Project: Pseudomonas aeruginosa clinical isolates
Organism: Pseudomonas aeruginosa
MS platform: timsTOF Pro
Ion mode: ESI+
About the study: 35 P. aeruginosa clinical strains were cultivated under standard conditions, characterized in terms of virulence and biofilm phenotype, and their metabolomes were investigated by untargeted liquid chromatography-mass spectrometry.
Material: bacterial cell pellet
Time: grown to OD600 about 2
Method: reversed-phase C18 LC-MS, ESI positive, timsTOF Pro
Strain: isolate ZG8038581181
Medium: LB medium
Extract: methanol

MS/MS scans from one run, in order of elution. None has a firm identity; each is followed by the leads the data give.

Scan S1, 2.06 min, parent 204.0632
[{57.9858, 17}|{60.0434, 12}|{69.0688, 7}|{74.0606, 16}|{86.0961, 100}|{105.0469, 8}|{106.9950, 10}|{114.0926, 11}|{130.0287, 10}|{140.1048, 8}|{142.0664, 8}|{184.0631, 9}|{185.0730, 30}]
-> Fragments with one fitting formula: 74.0606 C3H8NO+. No confident formula. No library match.

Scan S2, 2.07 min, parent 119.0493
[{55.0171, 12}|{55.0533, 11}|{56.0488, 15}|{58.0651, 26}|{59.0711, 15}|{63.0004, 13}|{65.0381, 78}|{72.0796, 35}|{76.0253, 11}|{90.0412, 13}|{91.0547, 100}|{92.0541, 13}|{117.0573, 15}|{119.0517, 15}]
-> Ion formula probably C8H7O+. A better scan would help confirm this. Confidence 0.83.
Annotated peaks: 55.0171 = C3H3O+ (loss of C5H4); 65.0381 = C5H5+ (loss of C3H2O); 91.0547 = C7H7+ (loss of CO)
Candidates, with the chance of each: Benzofuran, c1ccc2occc2c1 as [M+H]+ 0.20; Phenylacetic acid, O=C(O)Cc1ccccc1 as [M+H-H2O]+ 0.04; other 0.76

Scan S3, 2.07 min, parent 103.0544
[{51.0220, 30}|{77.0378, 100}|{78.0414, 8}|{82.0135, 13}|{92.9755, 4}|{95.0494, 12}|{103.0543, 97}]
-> Composition C8H7+; not identified further. A better scan would help confirm this. Confidence 0.97.
Annotated peaks: 77.0378 = C6H5+ (loss of C2H2); 103.0543 = precursor

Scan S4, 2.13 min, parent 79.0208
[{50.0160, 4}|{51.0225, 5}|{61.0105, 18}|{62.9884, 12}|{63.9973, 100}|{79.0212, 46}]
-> Likely Dimethyl sulfoxide, C[S+](C)[O-] or a close isomer (C2H6OS, [M+H]+). Confidence 0.83.
Annotated peaks: 61.0105 = C2H5S+ (loss of H2O); 79.0212 = precursor
Candidates for C2H6OS [M+H]+, with the chance of each: Dimethyl sulfoxide, C[S+](C)[O-] 0.45; other 0.55

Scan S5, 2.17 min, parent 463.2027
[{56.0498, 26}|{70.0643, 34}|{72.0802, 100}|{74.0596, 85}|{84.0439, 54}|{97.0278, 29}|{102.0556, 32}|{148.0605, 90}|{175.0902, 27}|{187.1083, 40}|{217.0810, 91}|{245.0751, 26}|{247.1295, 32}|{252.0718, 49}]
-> Ion C18H31N4O10+, likely [M+H]+ of C18H30N4O10; structure open. A better scan would help confirm this. Confidence 0.87.
Annotated peaks: 56.0498 = C3H6N+; 70.0643 = C4H8N+; 72.0802 = C4H10N+; 74.0596 = C3H8NO+; 84.0439 = C4H6NO+; 97.0278 = C5H5O2+; 102.0556 = C4H8NO2+; 148.0605 = C5H10NO4+; 187.1083 = C8H15N2O3+; 247.1295 = C10H19N2O5+; 252.0718 = C8H14NO8+

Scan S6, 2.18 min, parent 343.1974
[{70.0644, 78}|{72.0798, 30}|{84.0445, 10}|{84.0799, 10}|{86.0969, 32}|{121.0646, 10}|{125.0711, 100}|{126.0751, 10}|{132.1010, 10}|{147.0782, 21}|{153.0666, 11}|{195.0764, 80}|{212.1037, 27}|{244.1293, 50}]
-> Tentatively Val-Pro-Gln, CC(C)C(N)C(=O)N1CCCC1C(=O)NC(CCC(N)=O)C(=O)O or a related isomer (C15H26N4O5, [M+H]+). Confidence 0.51.
Annotated peaks: 70.0644 = C4H8N+; 84.0445 = C4H6NO+; 84.0799 = C5H10N+; 86.0969 = C5H12N+; 121.0646 = C8H9O+; 125.0711 = C6H9N2O+; 153.0666 = C7H9N2O2+; 195.0764 = C9H11N2O3+; 212.1037 = C9H14N3O3+; 244.1293 = C10H18N3O4+ (loss of C5H9NO)
Candidates for C15H26N4O5 [M+H]+, with the chance of each: Val-Pro-Gln, CC(C)C(N)C(=O)N1CCCC1C(=O)NC(CCC(N)=O)C(=O)O 0.51; other 0.49

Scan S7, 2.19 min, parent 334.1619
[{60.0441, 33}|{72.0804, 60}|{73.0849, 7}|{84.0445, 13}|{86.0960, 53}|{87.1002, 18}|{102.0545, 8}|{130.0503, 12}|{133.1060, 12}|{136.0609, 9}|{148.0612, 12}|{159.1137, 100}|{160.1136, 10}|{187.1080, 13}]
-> Tentatively Ser-Val-Glu, CC(C)C(NC(=O)C(N)CO)C(=O)NC(CCC(=O)O)C(=O)O or a related isomer (C13H23N3O7, [M+H]+). Likely class: Polypeptides. Confidence 0.50.
Annotated peaks: 60.0441 = C2H6NO+; 72.0804 = C4H10N+; 84.0445 = C4H6NO+; 86.0960 = C5H12N+; 102.0545 = C4H8NO2+; 130.0503 = C5H8NO3+; 136.0609 = C4H10NO4+; 148.0612 = C5H10NO4+; 159.1137 = C7H15N2O2+; 187.1080 = C8H15N2O3+
Candidates for C13H23N3O7 [M+H]+, with the chance of each: Ser-Val-Glu, CC(C)C(NC(=O)C(N)CO)C(=O)NC(CCC(=O)O)C(=O)O 0.50; other 0.50

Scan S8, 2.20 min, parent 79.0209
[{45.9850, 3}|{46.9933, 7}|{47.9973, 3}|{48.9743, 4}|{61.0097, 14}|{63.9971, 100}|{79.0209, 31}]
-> [M+H]+ of C2H6OS, probably Dimethyl sulfoxide, C[S+](C)[O-]. A better scan would help confirm this. Confidence 0.84.
Candidates for C2H6OS [M+H]+, with the chance of each: Dimethyl sulfoxide, C[S+](C)[O-] 0.84; other 0.16

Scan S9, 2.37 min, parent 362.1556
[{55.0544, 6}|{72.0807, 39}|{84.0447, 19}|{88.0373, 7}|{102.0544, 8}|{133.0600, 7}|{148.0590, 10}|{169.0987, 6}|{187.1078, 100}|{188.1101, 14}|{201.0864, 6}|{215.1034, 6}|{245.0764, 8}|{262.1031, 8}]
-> Tentatively Asp-Val-Glu, CC(C)C(NC(=O)C(N)CC(=O)O)C(=O)NC(CCC(=O)O)C(=O)O or a related isomer (C14H23N3O8, [M+H]+). Confidence 0.52.
Annotated peaks: 55.0544 = C4H7+; 72.0807 = C4H10N+; 84.0447 = C4H6NO+; 102.0544 = C4H8NO2+; 133.0600 = C4H9N2O3+; 187.1078 = C8H15N2O3+; 201.0864 = C8H13N2O4+; 215.1034 = C9H15N2O4+; 245.0764 = C9H13N2O6+; 262.1031 = C9H16N3O6+
Candidates for C14H23N3O8 [M+H]+, with the chance of each: Asp-Val-Glu, CC(C)C(NC(=O)C(N)CC(=O)O)C(=O)NC(CCC(=O)O)C(=O)O 0.42; Val-Asp-Glu, CC(C)C(N)C(=O)NC(CC(=O)O)C(=O)NC(CCC(=O)O)C(=O)O 0.07; other 0.51

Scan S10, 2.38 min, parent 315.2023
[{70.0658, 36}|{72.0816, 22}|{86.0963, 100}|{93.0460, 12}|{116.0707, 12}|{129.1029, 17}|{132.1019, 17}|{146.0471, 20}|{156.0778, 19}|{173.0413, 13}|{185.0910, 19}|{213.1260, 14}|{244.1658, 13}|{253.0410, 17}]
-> Likely alanylprolyllysine, CC(N)C(=O)N1CCCC1C(=O)NC(CCCCN)C(=O)O or a close isomer (C14H26N4O4, [M+H]+). Likely class: Polypeptides. A better scan would help confirm this. Confidence 0.74.
Annotated peaks: 70.0658 = C4H8N+; 72.0816 = C4H10N+; 86.0963 = C5H12N+; 116.0707 = C5H10NO2+; 129.1029 = C6H13N2O+; 132.1019 = C6H14NO2+; 146.0471 = C8H6N2O+•; 213.1260 = C13H15N3+•; 244.1658 = C11H22N3O3+ (loss of C3H5NO)
Candidates for C14H26N4O4 [M+H]+, with the chance of each: alanylprolyllysine, CC(N)C(=O)N1CCCC1C(=O)NC(CCCCN)C(=O)O 0.47; other 0.53

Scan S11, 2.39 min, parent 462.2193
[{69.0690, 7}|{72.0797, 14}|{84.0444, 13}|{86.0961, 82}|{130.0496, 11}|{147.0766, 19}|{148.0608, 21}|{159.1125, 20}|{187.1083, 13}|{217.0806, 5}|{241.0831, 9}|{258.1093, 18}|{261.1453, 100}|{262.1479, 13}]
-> Ion C18H32N5O9+, likely [M+H]+ of C18H31N5O9; structure open. A better scan would help confirm this. Confidence 0.92.
Annotated peaks: 69.0690 = C5H9+; 84.0444 = C4H6NO+; 86.0961 = C5H12N+; 130.0496 = C5H8NO3+; 147.0766 = C5H11N2O3+; 148.0608 = C5H10NO4+; 159.1125 = C7H15N2O2+; 187.1083 = C8H15N2O3+; 241.0831 = C10H13N2O5+; 258.1093 = C10H16N3O5+; 261.1453 = C11H21N2O5+
Candidates for C18H31N5O9 [M+H]+, with the chance of each: CC(C)C(NC(=O)C(N)CO)C(=O)NC(CCC(=O)O)C(=O)NC(CCC(N)=O)C(=O)O (in silico) 0.11; other 0.89

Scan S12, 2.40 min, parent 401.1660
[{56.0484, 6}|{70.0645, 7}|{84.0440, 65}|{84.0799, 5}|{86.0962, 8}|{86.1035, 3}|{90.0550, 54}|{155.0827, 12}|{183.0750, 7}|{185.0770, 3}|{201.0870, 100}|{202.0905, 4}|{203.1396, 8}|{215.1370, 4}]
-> Ion formula probably C16H25N4O8+. Confidence 0.76.
Annotated peaks: 70.0645 = C4H8N+; 84.0440 = C4H6NO+; 84.0799 = C5H10N+; 86.0962 = C5H12N+; 90.0550 = C3H8NO2+; 201.0870 = C8H13N2O4+; 203.1396 = C9H19N2O3+

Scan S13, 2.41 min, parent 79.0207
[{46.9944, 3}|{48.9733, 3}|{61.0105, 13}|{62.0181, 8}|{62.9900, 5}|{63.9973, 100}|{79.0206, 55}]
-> [M+H]+ of C2H6OS, probably Dimethyl sulfoxide, C[S+](C)[O-]. Confidence 0.78.
Annotated peaks: 61.0105 = C2H5S+ (loss of H2O); 62.9900 = CH3OS+ (loss of CH4); 79.0206 = precursor
Candidates for C2H6OS [M+H]+, with the chance of each: Dimethyl sulfoxide, C[S+](C)[O-] 0.78; other 0.22

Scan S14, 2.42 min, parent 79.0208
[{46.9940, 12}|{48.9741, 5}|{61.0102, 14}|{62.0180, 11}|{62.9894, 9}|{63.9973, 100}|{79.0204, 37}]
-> [M+H]+ of C2H6OS, probably Dimethyl sulfoxide, C[S+](C)[O-]. Confidence 0.78.
Annotated peaks: 48.9741 = HOS+ (loss of C2H6); 61.0102 = C2H5S+ (loss of H2O); 62.9894 = CH3OS+ (loss of CH4); 79.0204 = precursor
Candidates for C2H6OS [M+H]+, with the chance of each: Dimethyl sulfoxide, C[S+](C)[O-] 0.78; other 0.22

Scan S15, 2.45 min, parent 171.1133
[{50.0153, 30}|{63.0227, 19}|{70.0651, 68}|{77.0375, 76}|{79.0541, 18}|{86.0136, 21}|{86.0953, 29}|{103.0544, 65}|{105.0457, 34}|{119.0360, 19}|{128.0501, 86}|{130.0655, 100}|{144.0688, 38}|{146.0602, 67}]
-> Ion formula probably C8H15N2O2+. A better scan would help confirm this. Much of the strong signal is not assigned to this ion.

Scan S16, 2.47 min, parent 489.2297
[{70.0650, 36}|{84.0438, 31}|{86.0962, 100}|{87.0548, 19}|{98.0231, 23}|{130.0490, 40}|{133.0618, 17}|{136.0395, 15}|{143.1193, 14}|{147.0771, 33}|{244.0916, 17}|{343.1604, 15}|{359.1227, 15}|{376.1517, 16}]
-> Ion formula probably C19H33N6O9+. A better scan would help confirm this. Confidence 0.69.
Annotated peaks: 70.0650 = C4H8N+; 84.0438 = C4H6NO+; 86.0962 = C5H12N+; 87.0548 = C3H7N2O+; 98.0231 = C4H4NO2+; 133.0618 = C4H9N2O3+; 136.0395 = C7H6NO2+; 147.0771 = C5H11N2O3+; 244.0916 = C7H12N6O4+•; 343.1604 = C14H23N4O6+; 376.1517 = C18H22N3O6+

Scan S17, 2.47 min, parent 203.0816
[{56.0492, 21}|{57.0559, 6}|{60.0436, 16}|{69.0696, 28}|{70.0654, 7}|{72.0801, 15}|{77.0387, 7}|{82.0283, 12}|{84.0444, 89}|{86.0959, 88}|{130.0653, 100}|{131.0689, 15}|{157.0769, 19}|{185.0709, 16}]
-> Ion C11H11N2O2+, likely [M+H]+ of C11H10N2O2; structure open. Confidence 0.75.
Annotated peaks: 56.0492 = C3H6N+; 60.0436 = C2H6NO+; 77.0387 = C6H5+; 82.0283 = C4H4NO+; 84.0444 = C4H6NO+; 130.0653 = C9H8N+ (loss of C2H3NO2); 157.0769 = C10H9N2+ (loss of CH2O2); 185.0709 = C11H9N2O+ (loss of H2O)
Candidates for C11H10N2O2 [M+H]+, with the chance of each: Vasicinone, O=c1c2ccccc2nc2n1CCC2O 0.15; other 0.85

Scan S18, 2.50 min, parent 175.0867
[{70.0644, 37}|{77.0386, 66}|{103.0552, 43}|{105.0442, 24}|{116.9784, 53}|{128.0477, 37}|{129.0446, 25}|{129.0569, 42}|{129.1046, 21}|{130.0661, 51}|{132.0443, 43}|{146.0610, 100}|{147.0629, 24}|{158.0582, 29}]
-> Ion C10H11N2O+, likely [M+H]+ of C10H10N2O; structure open. A better scan would help confirm this. Confidence 0.76.
Annotated peaks: 70.0644 = C4H8N+; 77.0386 = C6H5+ (loss of C4H6N2O); 103.0552 = C8H7+ (loss of C2H4N2O); 105.0442 = C6H5N2+ (loss of C4H6O); 129.0446 = C8H5N2+ (loss of C2H6O); 129.0569 = C9H7N+•; 130.0661 = C9H8N+ (loss of CH3NO); 132.0443 = C8H6NO+ (loss of C2H5N); 146.0610 = C9H8NO+ (loss of CH3N)

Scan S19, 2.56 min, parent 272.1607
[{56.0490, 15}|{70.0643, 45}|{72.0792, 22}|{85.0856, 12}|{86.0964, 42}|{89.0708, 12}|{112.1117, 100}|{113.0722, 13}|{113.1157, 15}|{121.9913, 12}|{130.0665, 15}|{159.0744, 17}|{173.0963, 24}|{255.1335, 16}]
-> Ion C12H22N3O4+, likely [M+H]+ of C12H21N3O4; structure open. Confidence 0.79.
Annotated peaks: 56.0490 = C3H6N+; 70.0643 = C4H8N+; 86.0964 = C5H12N+; 89.0708 = C3H9N2O+; 112.1117 = C7H14N+; 255.1335 = C12H19N2O4+ (loss of NH3)
Candidates for C12H21N3O4 [M+H]+, with the chance of each: Val-Pro-Gly, CC(C)C(N)C(=O)N1CCCC1C(=O)NCC(=O)O 0.15; other 0.85

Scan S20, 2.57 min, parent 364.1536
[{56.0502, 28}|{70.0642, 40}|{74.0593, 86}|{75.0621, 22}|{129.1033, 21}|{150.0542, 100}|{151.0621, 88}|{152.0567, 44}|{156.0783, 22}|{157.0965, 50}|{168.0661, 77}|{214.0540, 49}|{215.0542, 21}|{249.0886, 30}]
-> Ion C14H26N3O6S+, likely [M+H]+ of C14H25N3O6S; structure open. Confidence 0.79.
Annotated peaks: 56.0502 = C3H6N+; 74.0593 = C3H8NO+; 129.1033 = C6H13N2O+; 150.0542 = C8H8NO2+; 151.0621 = C8H9NO2+•; 157.0965 = C7H13N2O2+; 168.0661 = C8H10NO3+; 214.0540 = C9H12NO3S+
Candidates for C14H25N3O6S [M+H]+, with the chance of each: CC(O)C(N)C(=O)NC(CCS(C)=O)C(=O)N1CCCC1C(=O)O (in silico) 0.18; other 0.82

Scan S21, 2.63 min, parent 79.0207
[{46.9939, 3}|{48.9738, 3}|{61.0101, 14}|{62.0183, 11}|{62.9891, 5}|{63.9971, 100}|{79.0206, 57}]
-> [M+H]+ of C2H6OS, probably Dimethyl sulfoxide, C[S+](C)[O-]. Confidence 0.78.
Annotated peaks: 61.0101 = C2H5S+ (loss of H2O); 62.9891 = CH3OS+ (loss of CH4); 79.0206 = precursor
Candidates for C2H6OS [M+H]+, with the chance of each: Dimethyl sulfoxide, C[S+](C)[O-] 0.78; other 0.22

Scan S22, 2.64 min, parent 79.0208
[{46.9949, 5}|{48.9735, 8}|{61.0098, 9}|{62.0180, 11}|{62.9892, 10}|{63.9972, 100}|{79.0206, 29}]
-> [M+H]+ of C2H6OS, probably Dimethyl sulfoxide, C[S+](C)[O-]. Confidence 0.78.
Annotated peaks: 46.9949 = CH3S+ (loss of CH4O); 48.9735 = HOS+ (loss of C2H6); 61.0098 = C2H5S+ (loss of H2O); 62.9892 = CH3OS+ (loss of CH4); 79.0206 = precursor
Candidates for C2H6OS [M+H]+, with the chance of each: Dimethyl sulfoxide, C[S+](C)[O-] 0.78; other 0.22

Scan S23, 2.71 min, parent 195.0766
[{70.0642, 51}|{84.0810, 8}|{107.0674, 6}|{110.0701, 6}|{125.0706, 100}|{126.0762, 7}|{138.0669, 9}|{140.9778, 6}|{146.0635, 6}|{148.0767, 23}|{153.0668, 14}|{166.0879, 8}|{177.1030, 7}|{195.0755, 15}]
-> Ion C9H11N2O3+, likely [M+H]+ of C9H10N2O3; structure open. A better scan would help confirm this. Confidence 0.75.
Annotated peaks: 125.0706 = C6H9N2O+ (loss of C3H2O2); 153.0668 = C7H9N2O2+ (loss of C2H2O); 195.0755 = precursor

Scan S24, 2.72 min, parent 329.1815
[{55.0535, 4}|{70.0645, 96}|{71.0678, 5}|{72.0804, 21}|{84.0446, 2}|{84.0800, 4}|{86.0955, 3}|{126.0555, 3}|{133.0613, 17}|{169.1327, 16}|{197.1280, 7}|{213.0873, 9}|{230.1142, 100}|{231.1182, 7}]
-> Tentatively Val-Pro-Asn, CC(C)C(N)C(=O)N1CCCC1C(=O)NC(CC(N)=O)C(=O)O or a related isomer (C14H24N4O5, [M+H]+). Confidence 0.52.
Annotated peaks: 70.0645 = C4H8N+; 72.0804 = C4H10N+; 84.0800 = C5H10N+; 133.0613 = C4H9N2O3+; 169.1327 = C9H17N2O+; 197.1280 = C10H17N2O2+; 213.0873 = C9H13N2O4+; 230.1142 = C9H16N3O4+ (loss of C5H9NO)
Candidates for C14H24N4O5 [M+H]+, with the chance of each: Val-Pro-Asn, CC(C)C(N)C(=O)N1CCCC1C(=O)NC(CC(N)=O)C(=O)O 0.52; other 0.48

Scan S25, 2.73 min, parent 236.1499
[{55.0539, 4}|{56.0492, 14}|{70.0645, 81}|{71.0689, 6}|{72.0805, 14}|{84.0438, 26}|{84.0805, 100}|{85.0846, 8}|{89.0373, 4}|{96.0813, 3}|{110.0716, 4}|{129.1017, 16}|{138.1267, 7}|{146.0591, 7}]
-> Ion formula probably C11H18N5O+. This ion alone may not settle the call. Confidence 0.69.
Annotated peaks: 56.0492 = C3H6N+; 70.0645 = C4H8N+; 72.0805 = C4H10N+; 84.0438 = C4H6NO+; 84.0805 = C5H10N+; 129.1017 = C6H13N2O+

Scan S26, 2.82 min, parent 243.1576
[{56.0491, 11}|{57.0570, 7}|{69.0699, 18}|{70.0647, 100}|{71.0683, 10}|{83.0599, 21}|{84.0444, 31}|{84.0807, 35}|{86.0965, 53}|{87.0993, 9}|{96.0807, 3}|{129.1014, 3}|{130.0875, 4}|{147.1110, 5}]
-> Fragments with one fitting formula: 86.0965 C5H12N+, 84.0807 C5H10N+, 83.0599 C4H7N2+, 70.0647 C4H8N+, 69.0699 C5H9+, 56.0491 C3H6N+. No confident formula. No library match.

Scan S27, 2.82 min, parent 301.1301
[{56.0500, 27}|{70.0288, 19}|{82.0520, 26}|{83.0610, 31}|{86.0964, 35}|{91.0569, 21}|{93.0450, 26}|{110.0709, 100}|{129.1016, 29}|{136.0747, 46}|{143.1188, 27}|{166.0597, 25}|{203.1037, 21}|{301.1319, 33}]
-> Ion C15H17N4O3+, likely [M+H]+ of C15H16N4O3; structure open. A better scan would help confirm this. Confidence 0.71.
Annotated peaks: 56.0500 = C3H6N+; 70.0288 = C3H4NO+; 83.0610 = C4H7N2+; 86.0964 = C5H12N+; 93.0450 = C5H5N2+; 110.0709 = C5H8N3+; 136.0747 = C6H8N4+•; 301.1319 = precursor

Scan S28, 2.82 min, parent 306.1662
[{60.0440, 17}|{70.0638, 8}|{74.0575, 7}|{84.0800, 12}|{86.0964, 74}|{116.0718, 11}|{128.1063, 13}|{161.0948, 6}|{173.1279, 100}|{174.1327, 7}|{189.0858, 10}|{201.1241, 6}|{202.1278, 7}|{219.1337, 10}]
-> Ion C12H24N3O6+, likely [M+H]+ of C12H23N3O6; structure open. Confidence 0.92.
Annotated peaks: 60.0440 = C2H6NO+; 84.0800 = C5H10N+; 86.0964 = C5H12N+; 128.1063 = C7H14NO+; 173.1279 = C8H17N2O2+; 201.1241 = C9H17N2O3+; 219.1337 = C9H19N2O4+ (loss of C3H5NO2)
Candidates for C12H23N3O6 [M+H]+, with the chance of each: Ser-Leu-Ser, CC(C)CC(NC(=O)C(N)CO)C(=O)NC(CO)C(=O)O 0.16; Ser-Ile-Ser, CCC(C)C(NC(=O)C(N)CO)C(=O)NC(CO)C(=O)O 0.04; other 0.80

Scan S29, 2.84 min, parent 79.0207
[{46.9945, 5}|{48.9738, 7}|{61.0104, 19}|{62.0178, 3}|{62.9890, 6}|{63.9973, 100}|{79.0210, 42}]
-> [M+H]+ of C2H6OS, probably Dimethyl sulfoxide, C[S+](C)[O-]. Confidence 0.78.
Annotated peaks: 46.9945 = CH3S+ (loss of CH4O); 48.9738 = HOS+ (loss of C2H6); 61.0104 = C2H5S+ (loss of H2O); 62.9890 = CH3OS+ (loss of CH4); 79.0210 = precursor
Candidates for C2H6OS [M+H]+, with the chance of each: Dimethyl sulfoxide, C[S+](C)[O-] 0.78; other 0.22
